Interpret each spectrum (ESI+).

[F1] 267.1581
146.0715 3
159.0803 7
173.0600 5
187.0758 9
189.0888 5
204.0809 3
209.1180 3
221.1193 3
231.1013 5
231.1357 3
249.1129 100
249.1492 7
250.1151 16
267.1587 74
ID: Best ion formula, uncertain: C15H23O4+. A better scan would help confirm this. Much of the strong signal is not assigned to this ion. Retention time: 3.1 min.

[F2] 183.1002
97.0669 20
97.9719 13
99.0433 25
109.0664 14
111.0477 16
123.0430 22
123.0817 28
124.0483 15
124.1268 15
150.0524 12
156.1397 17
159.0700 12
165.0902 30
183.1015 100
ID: Precursor loses H2O to 165.0902. Retention time: 3.1 min.

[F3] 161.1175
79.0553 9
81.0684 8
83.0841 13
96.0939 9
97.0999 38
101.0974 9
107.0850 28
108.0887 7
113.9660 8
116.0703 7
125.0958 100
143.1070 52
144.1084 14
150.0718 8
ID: The ion is C8H17O3+. A better scan would help confirm this. Retention time: 3.1 min.
Peaks:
m/z 143.1070 C8H15O2+ (loss of H2O)
m/z 125.0958 C8H13O+ (loss of 2 H2O)
m/z 107.0850 C8H11+ (loss of 3 H2O)
m/z 79.0553 C6H7+ (loss of C2H10O3)
Structure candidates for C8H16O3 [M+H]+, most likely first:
0.08 3-Hydroxyoctanoic acid, CCCCCC(O)CC(=O)O
0.04 1-[(2S,5R)-5-[(1R)-1-hydroxyethyl]oxolan-2-yl]ethanol, CC(O)C1CCC(C(C)O)O1
0.88 other

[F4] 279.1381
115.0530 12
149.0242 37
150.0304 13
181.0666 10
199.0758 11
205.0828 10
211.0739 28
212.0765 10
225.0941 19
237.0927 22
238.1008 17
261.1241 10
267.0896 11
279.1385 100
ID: Best ion formula, uncertain: C19H19O2+. A better scan would help confirm this. Retention time: 3.1 min.

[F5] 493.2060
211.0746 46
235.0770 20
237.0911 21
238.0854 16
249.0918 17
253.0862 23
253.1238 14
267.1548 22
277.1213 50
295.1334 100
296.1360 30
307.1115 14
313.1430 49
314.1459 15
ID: Precursor loses C6H12O6 to 313.1430. Retention time: 3.1 min.

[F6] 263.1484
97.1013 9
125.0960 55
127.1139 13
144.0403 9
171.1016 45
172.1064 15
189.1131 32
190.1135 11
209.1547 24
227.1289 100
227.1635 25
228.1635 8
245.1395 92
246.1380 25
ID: A weak lead: MG 9:1;O2, C12H22O6, [M+H]+. A better scan would help confirm this. Retention time: 3.1 min.
Peaks:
m/z 245.1395 C12H21O5+ (loss of H2O)
m/z 227.1289 C12H19O4+ (loss of 2 H2O)
m/z 189.1131 C9H17O4+ (loss of C3H6O2)
m/z 171.1016 C9H15O3+ (loss of C3H8O3)
m/z 125.0960 C8H13O+
m/z 97.1013 C7H13+

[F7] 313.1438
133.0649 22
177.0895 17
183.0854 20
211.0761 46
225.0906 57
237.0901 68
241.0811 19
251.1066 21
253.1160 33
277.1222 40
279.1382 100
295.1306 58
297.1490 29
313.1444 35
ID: Ion C19H21O4+, likely [M+H]+ of C19H20O4; structure open. Retention time: 3.2 min.

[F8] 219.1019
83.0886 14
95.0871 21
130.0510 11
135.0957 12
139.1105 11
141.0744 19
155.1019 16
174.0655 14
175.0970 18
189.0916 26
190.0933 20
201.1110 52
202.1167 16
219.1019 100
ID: Best ion formula, uncertain: C13H15O3+. Much of the strong signal is not assigned to this ion. Retention time: 3.2 min.

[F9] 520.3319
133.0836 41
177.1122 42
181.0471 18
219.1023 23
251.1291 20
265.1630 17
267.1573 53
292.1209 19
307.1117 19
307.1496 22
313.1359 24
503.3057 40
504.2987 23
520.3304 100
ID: Best ion formula, uncertain: C22H50NO12+. A better scan would help confirm this. Retention time: 3.2 min.

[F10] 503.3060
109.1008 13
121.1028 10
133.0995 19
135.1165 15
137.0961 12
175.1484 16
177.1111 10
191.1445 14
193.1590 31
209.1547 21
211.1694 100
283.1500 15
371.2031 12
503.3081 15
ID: Likely undecaethylene glycol, OCCOCCOCCOCCOCCOCCOCCOCCOCCOCCOCCO (C22H46O12, [M+H]+). Likely class: Organooxygen compounds. A better scan would help confirm this. Retention time: 3.2 min.
Peaks:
m/z 503.3081 C22H47O12+ (precursor)
m/z 211.1694 C13H23O2+
m/z 209.1547 C13H21O2+
m/z 193.1590 C13H21O+
m/z 177.1111 C8H17O4+ (*CCOCCOCCOCCO)
m/z 175.1484 C13H19+
m/z 137.0961 C9H13O+
m/z 135.1165 C10H15+
m/z 109.1008 C8H13+
Structure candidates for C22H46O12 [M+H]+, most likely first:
0.76 undecaethylene glycol, OCCOCCOCCOCCOCCOCCOCCOCCOCCOCCOCCO
0.24 other

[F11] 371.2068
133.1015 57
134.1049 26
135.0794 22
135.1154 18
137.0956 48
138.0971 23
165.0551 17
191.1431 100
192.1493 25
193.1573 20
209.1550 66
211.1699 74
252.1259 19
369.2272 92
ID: The ion is C19H31O7+. Retention time: 3.2 min.

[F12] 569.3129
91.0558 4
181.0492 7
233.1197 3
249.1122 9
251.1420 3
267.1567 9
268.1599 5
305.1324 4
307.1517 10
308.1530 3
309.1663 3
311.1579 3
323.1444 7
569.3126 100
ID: Best ion formula, uncertain: C24H50NaO13+. Another ion of the same compound would help confirm this. Retention time: 3.2 min.

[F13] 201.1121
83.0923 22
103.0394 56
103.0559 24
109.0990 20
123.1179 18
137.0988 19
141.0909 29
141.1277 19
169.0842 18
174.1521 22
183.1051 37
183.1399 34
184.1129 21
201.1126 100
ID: Best ion formula, uncertain: C10H17O4+. Much of the strong signal is not assigned to this ion. Retention time: 3.2 min.

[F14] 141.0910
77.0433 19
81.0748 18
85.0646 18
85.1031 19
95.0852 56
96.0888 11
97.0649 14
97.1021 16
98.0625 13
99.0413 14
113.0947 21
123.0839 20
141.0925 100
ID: Ion C8H13O2+, likely [M+H]+ of C8H12O2; structure open. Retention time: 3.2 min.

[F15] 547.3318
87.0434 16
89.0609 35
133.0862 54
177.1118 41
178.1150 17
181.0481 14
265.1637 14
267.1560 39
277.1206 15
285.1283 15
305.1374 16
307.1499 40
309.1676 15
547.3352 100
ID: Best ion formula, uncertain: C24H51O13+. A better scan would help confirm this. Retention time: 3.2 min.

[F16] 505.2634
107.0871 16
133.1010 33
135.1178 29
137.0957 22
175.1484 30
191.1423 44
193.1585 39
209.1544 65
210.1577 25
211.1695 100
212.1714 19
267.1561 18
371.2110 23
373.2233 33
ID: Ion C24H41O11+, likely [M+H]+ of C24H40O11; structure open. Retention time: 3.3 min.
Peaks:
m/z 373.2233 C19H33O7+
m/z 211.1695 C13H23O2+
m/z 209.1544 C13H21O2+
m/z 193.1585 C13H21O+
m/z 191.1423 C13H19O+
m/z 175.1484 C13H19+
m/z 137.0957 C9H13O+
m/z 135.1178 C10H15+
m/z 133.1010 C10H13+

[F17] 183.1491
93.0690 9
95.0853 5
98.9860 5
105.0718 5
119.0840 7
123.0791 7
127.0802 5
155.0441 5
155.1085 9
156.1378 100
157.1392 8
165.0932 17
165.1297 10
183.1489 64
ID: Ion C10H19N2O+, likely [M+H]+ of C10H18N2O; structure open. Retention time: 3.3 min.
Peaks:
m/z 183.1489 C10H19N2O+ (precursor)
m/z 156.1378 C9H18NO+ (loss of HCN)
m/z 95.0853 C7H11+ (loss of C3H8N2O)
m/z 93.0690 C7H9+ (loss of C3H10N2O)

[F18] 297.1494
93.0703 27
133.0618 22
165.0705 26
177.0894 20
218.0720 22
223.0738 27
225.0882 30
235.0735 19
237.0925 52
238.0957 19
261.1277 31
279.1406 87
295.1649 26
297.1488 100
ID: The ion is C19H21O3+. A better scan would help confirm this. Retention time: 3.3 min.

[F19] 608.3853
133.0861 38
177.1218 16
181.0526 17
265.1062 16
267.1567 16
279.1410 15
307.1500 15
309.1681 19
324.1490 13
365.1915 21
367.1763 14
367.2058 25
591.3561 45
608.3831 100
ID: The ion is C26H58NO14+. A better scan would help confirm this. Retention time: 3.3 min.

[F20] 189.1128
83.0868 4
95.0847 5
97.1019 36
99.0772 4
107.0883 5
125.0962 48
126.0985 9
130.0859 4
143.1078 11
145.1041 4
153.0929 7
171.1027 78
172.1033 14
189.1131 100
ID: Ion C9H17O4+, likely [M+H]+ of C9H16O4; structure open. A better scan would help confirm this. Retention time: 3.3 min.
Peaks:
m/z 189.1131 C9H17O4+ (precursor)
m/z 171.1027 C9H15O3+ (loss of H2O)
m/z 125.0962 C8H13O+ (loss of CH2O2 + H2O)
m/z 97.1019 C7H13+ (loss of C2H4O4)
m/z 95.0847 C7H11+ (loss of C2H6O4)
Structure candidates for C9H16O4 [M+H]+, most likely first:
0.29 Azelaic acid, O=C(O)CCCCCCCC(=O)O
0.71 other

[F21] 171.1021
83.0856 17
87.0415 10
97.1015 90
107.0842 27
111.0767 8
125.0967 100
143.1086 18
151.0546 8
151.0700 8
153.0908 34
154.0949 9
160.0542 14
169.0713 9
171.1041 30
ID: The ion is C9H15O3+. A better scan would help confirm this. Retention time: 3.3 min.
Peaks:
m/z 153.0908 C9H13O2+ (loss of H2O)
m/z 125.0967 C8H13O+ (loss of CH2O2)
m/z 97.1015 C7H13+ (loss of C2H2O3)
m/z 83.0856 C6H11+ (loss of C3H4O3)

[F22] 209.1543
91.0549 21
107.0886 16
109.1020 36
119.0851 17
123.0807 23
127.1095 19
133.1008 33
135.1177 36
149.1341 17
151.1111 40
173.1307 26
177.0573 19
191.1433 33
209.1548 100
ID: The ion is C13H21O2+. Retention time: 3.3 min.

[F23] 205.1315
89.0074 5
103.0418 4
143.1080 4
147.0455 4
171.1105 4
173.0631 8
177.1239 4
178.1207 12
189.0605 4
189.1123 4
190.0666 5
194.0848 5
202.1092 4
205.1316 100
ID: Best ion formula, uncertain: C10H18N2NaO+. Another ion of the same compound would help confirm this. Retention time: 3.3 min.

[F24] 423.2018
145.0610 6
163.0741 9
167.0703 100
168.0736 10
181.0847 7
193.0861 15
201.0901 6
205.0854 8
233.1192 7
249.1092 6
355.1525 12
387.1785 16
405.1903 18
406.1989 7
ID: [M+H]+ of C22H30O8; best candidate, uncertain: 5,5'-Dimethoxysecoisolariciresinol, COc1cc(CC(CO)C(CO)Cc2cc(OC)c(O)c(OC)c2)cc(OC)c1O. Likely class: Dibenzylbutane lignans. Retention time: 3.4 min.
Peaks:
m/z 405.1903 C22H29O7+ (loss of H2O)
m/z 387.1785 C22H27O6+ (loss of 2 H2O)
m/z 355.1525 C21H23O5+ (loss of CH8O3)
m/z 205.0854 C12H13O3+
m/z 201.0901 C13H13O2+
m/z 193.0861 C11H13O3+
m/z 167.0703 C9H11O3+
Structure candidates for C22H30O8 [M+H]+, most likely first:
0.55 5,5'-Dimethoxysecoisolariciresinol, COc1cc(CC(CO)C(CO)Cc2cc(OC)c(O)c(OC)c2)cc(OC)c1O
0.45 other

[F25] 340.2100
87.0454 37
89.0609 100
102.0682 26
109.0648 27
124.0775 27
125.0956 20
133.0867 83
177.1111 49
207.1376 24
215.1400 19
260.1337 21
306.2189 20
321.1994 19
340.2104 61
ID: By mass alone: 133.0867 C6H13O3+. Often a marker: 133.0867 (polyethylene glycol unit); isomers are possible. Retention time: 3.4 min.

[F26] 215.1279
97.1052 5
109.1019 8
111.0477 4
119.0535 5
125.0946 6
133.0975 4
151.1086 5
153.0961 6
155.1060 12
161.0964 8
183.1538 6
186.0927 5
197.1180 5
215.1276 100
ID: Ion C11H19O4+, likely [M+H]+ of C11H18O4; structure open. Retention time: 3.4 min.

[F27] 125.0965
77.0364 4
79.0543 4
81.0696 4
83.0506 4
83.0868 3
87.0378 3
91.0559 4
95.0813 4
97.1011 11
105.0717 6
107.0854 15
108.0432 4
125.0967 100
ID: Ion C8H13O+, likely [M+H]+ of C8H12O; structure open. Retention time: 3.4 min.
Peaks:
m/z 125.0967 C8H13O+ (precursor)
m/z 107.0854 C8H11+ (loss of H2O)
m/z 97.1011 C7H13+ (loss of CO)
m/z 81.0696 C6H9+ (loss of C2H4O)
m/z 79.0543 C6H7+ (loss of C2H6O)
Structure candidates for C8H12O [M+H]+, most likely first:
0.17 1,5-Octadien-3-one, C=CC(=O)CC=CCC
0.12 2,3-Dimethyl-2-cyclohexen-1-one, CC1=C(C)C(=O)CCC1
0.07 2E,7-Octadienal, C=CCCCC=CC=O
0.06 5-Methyl-3-methylene-5-hexen-2-one, C=C(C)CC(=C)C(C)=O
0.04 6-methylhepta-3,4,6-trien-2-ol, C=C(C)C=C=CC(C)O
0.54 other

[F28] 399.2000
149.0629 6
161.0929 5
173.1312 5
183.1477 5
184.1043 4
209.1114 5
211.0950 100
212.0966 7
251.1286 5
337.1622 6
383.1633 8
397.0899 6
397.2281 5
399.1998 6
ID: Best ion formula, uncertain: C18H32NaO8+. Retention time: 3.4 min.
Peaks:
m/z 399.1998 C18H32NaO8+ (precursor)
m/z 337.1622 C16H26NaO6+ (loss of C2H6O2)
m/z 211.0950 C9H16NaO4+
m/z 161.0929 C9H14NaO+

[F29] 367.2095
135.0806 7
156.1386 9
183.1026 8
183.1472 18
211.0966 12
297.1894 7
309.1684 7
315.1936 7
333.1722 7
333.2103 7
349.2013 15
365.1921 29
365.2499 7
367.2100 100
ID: Best ion formula, uncertain: C18H32NaO6+. Another ion of the same compound would help confirm this. Retention time: 3.5 min.

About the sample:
Listed for the study as a whole: Homo sapiens, environmental samples
Instrument: maXis
Preparation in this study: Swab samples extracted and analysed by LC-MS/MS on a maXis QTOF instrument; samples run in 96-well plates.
Material: house floor surface
Study: Amazon skin and environmental samples
Tags: Amazon, skin, environment
Repository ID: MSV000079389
